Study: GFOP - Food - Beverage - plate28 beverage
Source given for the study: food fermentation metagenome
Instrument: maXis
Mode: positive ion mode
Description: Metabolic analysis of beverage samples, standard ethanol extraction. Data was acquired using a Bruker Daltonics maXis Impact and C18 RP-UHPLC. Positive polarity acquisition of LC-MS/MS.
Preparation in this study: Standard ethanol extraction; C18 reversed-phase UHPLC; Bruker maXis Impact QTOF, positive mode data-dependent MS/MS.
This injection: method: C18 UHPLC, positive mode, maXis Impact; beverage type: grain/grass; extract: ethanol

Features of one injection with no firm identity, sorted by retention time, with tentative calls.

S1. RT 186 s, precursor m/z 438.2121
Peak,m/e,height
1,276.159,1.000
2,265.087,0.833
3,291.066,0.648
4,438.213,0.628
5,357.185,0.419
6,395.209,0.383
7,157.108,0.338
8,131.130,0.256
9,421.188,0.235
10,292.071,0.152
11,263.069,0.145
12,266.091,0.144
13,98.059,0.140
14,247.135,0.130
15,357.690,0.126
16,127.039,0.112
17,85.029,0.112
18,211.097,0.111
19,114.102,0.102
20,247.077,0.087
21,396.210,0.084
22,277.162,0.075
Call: Precursor loses C6H10O5 to 276.159. Fragments with one fitting formula: 157.108 C6H13N4O+, 131.130 C5H15N4+, 127.039 C6H7O3+, 114.102 C5H12N3+, 85.029 C4H5O2+. No confident formula. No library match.

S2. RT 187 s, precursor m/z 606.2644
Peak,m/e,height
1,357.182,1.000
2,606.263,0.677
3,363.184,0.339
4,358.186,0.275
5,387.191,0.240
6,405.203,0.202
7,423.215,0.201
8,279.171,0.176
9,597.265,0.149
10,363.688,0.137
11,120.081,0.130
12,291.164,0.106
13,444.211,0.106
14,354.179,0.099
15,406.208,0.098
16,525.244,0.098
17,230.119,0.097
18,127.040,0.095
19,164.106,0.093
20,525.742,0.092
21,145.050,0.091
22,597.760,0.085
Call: Precursor loses C6H10O5 to 444.211. Fragments with one fitting formula: 145.050 C6H9O4+, 120.081 C8H10N+. No confident formula. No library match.

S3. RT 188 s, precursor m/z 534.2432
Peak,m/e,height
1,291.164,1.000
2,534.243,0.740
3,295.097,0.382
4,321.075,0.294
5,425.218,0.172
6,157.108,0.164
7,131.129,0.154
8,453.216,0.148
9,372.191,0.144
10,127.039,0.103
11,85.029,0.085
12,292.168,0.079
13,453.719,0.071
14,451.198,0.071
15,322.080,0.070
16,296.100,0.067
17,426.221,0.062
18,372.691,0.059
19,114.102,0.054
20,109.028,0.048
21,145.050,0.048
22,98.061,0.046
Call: Precursor loses C6H10O5 to 372.191. Fragments with one fitting formula: 157.108 C6H13N4O+, 131.129 C5H15N4+, 127.039 C6H7O3+, 114.102 C5H12N3+, 85.029 C4H5O2+. No confident formula. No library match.
